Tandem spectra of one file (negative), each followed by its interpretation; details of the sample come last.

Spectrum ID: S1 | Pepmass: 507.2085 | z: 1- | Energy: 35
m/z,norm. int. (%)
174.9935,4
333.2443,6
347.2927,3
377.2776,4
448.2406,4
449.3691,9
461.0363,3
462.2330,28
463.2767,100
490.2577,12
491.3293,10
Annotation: Ion formula probably C22H35O13-. This ion alone may not settle the call. Some main peaks are unassigned, so the spectrum may be mixed. Retention 40.2 min.

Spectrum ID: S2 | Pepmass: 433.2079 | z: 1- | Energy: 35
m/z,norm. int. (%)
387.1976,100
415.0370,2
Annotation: Ion formula probably C20H33O10-. Retention 40.3 min.

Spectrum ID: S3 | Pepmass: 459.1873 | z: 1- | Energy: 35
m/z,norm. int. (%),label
165.1472,5,
327.1658,100,C13H27O9-
Annotation: Ion formula probably C21H31O11-. Retention 40.0 min.

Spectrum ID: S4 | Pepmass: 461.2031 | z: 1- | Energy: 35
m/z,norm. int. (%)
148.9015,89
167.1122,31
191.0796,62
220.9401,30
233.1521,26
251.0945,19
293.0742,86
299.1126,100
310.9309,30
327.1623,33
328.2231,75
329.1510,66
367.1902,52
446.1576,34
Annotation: Ion formula probably C21H33O11-. This scan alone may not settle the call. Some main peaks are unassigned, so the spectrum may be mixed. Retention 39.8 min.

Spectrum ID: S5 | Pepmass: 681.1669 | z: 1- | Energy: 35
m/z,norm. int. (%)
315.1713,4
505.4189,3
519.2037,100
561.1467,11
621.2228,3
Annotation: Ion formula probably C30H33O18-. This scan alone may not settle the call. Some main peaks are unassigned, so the spectrum may be mixed. Retention 39.4 min.

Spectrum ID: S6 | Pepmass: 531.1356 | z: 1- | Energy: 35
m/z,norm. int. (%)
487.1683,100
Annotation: Ion formula probably C22H27O15-. This scan alone may not settle the call. Some main peaks are unassigned, so the spectrum may be mixed. Retention 39.8 min.

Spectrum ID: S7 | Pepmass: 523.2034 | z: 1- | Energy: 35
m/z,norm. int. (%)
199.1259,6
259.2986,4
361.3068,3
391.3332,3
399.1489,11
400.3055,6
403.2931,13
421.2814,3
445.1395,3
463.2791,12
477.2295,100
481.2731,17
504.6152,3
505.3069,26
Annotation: Ranked ion formulas (unconfirmed): C30H30F3N2OS- (score 0.26, explains 39%). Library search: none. Retention 39.9 min.

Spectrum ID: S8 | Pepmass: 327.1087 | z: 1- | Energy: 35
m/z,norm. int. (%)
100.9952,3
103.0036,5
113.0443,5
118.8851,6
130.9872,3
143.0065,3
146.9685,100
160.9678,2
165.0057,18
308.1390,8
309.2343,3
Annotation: Ion formula probably C15H19O8-. This scan alone may not settle the call. Some main peaks are unassigned, so the spectrum may be mixed. Retention 39.3 min.

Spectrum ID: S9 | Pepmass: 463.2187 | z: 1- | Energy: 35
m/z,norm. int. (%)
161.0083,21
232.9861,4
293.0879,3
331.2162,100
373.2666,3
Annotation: Ion formula probably C21H35O11-. This ion alone may not settle the call. Some main peaks are unassigned, so the spectrum may be mixed. Retention 39.2 min.

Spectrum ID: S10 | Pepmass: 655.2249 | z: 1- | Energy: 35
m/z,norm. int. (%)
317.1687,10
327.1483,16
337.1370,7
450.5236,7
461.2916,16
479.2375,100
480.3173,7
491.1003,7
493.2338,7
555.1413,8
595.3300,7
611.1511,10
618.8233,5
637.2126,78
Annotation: Ion formula probably C30H39O16-. This scan alone may not settle the call. Some main peaks are unassigned, so the spectrum may be mixed. Retention 39.5 min.

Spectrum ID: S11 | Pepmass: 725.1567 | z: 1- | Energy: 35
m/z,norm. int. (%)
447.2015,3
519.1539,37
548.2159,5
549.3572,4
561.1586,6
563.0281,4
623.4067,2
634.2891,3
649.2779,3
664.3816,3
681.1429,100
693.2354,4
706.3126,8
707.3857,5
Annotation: Ion formula probably C31H33O20-. This scan alone may not settle the call. Some main peaks are unassigned, so the spectrum may be mixed. Retention 39.9 min.

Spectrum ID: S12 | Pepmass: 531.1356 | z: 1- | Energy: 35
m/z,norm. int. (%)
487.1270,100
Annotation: Ion formula probably C22H27O15-. This scan alone may not settle the call. Some main peaks are unassigned, so the spectrum may be mixed. Retention 39.9 min.

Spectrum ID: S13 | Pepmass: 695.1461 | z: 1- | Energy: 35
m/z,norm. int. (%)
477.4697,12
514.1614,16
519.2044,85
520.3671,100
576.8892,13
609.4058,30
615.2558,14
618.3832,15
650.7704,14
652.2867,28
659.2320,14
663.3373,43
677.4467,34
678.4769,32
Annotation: Ion formula probably C30H31O19-. This scan alone may not settle the call. Some main peaks are unassigned, so the spectrum may be mixed. Retention 39.5 min.

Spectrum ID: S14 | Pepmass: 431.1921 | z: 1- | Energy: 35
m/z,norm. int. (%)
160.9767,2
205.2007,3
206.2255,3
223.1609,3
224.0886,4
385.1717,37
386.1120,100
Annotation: Ion formula probably C20H31O10-. This scan alone may not settle the call. Some main peaks are unassigned, so the spectrum may be mixed. Retention 39.7 min.

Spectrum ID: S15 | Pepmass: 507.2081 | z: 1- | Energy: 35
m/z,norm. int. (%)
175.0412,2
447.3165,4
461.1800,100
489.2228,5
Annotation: Ion formula probably C22H35O13-. This ion alone may not settle the call. Some main peaks are unassigned, so the spectrum may be mixed. Retention 39.8 min.

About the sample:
Listed for the study as a whole: Petroselinum crispum, blank sample
Acquired on: LTQ-FT (Thermo Fisher Scientific)
Sample metadata: treatment: greenhouse grown, 34S labeled; cultivar: Paramount; organism: Petroselinum crispum; tissue: shoot
Data set: LC-MS analysis of parsley
